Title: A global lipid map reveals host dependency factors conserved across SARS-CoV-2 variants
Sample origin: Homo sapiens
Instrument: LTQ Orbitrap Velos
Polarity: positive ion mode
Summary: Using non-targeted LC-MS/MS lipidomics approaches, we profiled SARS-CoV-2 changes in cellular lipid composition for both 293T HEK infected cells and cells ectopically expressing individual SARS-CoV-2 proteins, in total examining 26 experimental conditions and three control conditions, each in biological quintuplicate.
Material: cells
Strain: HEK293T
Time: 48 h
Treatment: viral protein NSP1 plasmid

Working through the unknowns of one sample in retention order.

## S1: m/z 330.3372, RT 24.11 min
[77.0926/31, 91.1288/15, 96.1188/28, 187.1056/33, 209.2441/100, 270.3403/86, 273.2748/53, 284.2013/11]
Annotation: Tentative composition C20H44NO2+. Much of the strong signal is not assigned to this ion.

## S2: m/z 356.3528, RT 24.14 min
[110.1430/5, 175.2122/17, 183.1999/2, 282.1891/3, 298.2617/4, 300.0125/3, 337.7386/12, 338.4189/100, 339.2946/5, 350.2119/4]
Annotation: Tentative composition C22H46NO2+. Much of the strong signal is not assigned to this ion.

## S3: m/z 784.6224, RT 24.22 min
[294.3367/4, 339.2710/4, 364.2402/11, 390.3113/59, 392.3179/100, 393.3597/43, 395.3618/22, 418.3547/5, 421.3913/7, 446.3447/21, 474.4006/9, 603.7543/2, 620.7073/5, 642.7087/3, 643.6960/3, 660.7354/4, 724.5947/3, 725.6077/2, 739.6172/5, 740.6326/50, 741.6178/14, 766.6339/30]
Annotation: Tentative composition C45H87NO7P+. This scan alone may not settle the call.

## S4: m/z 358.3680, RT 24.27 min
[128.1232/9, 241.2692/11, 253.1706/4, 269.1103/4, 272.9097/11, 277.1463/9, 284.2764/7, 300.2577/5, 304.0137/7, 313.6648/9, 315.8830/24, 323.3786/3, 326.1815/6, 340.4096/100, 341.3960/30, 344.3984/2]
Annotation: Ion formula C22H48NO2+; adduct and structure open. This scan alone may not settle the call. Much of the strong signal is not assigned to this ion.

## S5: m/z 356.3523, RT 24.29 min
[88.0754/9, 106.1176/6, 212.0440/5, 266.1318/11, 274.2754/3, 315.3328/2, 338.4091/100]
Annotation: Ion formula C22H46NO2+; adduct and structure open. This scan alone may not settle the call. Much of the strong signal is not assigned to this ion.

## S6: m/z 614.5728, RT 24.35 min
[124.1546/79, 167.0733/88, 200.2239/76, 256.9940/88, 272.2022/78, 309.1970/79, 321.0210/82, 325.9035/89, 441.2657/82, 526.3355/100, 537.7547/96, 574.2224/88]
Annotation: Tentative composition C37H76NO5+. This scan alone may not settle the call.

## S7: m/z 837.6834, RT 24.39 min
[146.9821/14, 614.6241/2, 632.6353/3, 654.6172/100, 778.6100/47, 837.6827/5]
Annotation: Likely the lipid SM 42:1;O2 (C47H95N2O6P, [M+Na]+). (p = 0.83).
Peak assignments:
  146.9821 = C2H5NaO4P+
  654.6172 = C42H81NNaO2+
  778.6100 = C44H86NNaO6P+ (C3H9N lost)
  837.6827 = C47H95N2NaO6P+ precursor

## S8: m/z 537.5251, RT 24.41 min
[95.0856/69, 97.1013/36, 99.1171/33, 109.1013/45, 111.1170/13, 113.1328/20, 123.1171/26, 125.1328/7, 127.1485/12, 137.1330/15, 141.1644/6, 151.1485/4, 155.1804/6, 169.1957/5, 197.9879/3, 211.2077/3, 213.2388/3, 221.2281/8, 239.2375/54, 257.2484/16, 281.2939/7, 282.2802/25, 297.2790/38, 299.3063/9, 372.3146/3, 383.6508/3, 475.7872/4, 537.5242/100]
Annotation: Candidate ion formulas, none certain: C35H69O3+ 0.83. If right, neutral C35H68O3, [M+H]+. If C35H69O3+: fragments: 297.2790 C19H37O2+, 257.2484 C16H33O2+, 239.2375 C16H31O+, 169.1957 C12H25+, 155.1804 C11H23+, 151.1485 C11H19+, 141.1644 C10H21+, 137.1330 C10H17+, 127.1485 C9H19+, 125.1328 C9H17+, 123.1171 C9H15+, 113.1328 C8H17+, 111.1170 C8H15+, 109.1013 C8H13+, 99.1171 C7H15+, 97.1013 C7H13+, 95.0856 C7H11+.

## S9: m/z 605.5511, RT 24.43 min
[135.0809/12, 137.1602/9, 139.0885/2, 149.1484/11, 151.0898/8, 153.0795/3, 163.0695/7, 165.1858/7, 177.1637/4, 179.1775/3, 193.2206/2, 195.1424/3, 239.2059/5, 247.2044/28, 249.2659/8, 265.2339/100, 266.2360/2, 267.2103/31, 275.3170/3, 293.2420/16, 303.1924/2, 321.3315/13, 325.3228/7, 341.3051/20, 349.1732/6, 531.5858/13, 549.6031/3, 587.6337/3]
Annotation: Tentative composition C39H73O4+. Much of the strong signal is not assigned to this ion.

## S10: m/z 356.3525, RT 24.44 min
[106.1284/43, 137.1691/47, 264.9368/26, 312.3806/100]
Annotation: Ion formula C22H46NO2+; adduct and structure open. Much of the strong signal is not assigned to this ion.

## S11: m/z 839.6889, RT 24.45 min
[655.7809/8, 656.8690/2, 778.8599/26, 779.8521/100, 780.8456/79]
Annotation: Tentative composition C47H95N2NaO6P+. The selected precursor is its M+2 isotope peak.

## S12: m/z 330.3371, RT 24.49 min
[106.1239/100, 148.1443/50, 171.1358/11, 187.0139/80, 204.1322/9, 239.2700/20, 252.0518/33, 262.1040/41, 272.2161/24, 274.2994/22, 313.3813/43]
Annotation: Tentative composition C20H44NO2+. Much of the strong signal is not assigned to this ion.

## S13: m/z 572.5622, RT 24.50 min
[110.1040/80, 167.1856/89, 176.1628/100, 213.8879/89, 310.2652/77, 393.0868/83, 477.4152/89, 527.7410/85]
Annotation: Tentative composition C35H74NO4+. This scan alone may not settle the call.

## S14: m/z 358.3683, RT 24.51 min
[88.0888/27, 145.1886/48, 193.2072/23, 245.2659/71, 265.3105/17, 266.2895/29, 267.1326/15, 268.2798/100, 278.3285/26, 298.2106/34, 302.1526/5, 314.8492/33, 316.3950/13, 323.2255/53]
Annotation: Tentative composition C22H48NO2+.

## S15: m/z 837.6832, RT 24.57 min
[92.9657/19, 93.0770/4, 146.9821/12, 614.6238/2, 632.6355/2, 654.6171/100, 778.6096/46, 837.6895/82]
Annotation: Likely the lipid SM 42:1;O2 (C47H95N2O6P, [M+Na]+). (p = 0.82).
Peak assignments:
  146.9821 = C2H5NaO4P+
  654.6171 = C42H81NNaO2+
  778.6096 = C44H86NNaO6P+ (C3H9N lost)
  837.6895 = C47H95N2NaO6P+ precursor

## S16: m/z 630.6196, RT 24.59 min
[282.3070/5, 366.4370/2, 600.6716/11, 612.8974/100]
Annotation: Reads as inorganic or metal-containing ion. (p = 0.80)

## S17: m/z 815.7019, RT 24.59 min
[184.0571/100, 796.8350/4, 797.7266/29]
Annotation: Tentative composition C47H96N2O6P+. Much of the strong signal is not assigned to this ion.

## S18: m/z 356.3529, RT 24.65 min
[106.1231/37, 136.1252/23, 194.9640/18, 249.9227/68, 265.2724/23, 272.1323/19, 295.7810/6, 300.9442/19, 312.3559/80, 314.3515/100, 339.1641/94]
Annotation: Tentative composition C22H46NO2+. Much of the strong signal is not assigned to this ion.

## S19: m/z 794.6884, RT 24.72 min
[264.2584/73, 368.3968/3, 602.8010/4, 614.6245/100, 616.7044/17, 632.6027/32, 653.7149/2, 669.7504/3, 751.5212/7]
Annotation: Ion formula C48H92NO7+; adduct and structure open. This scan alone may not settle the call.
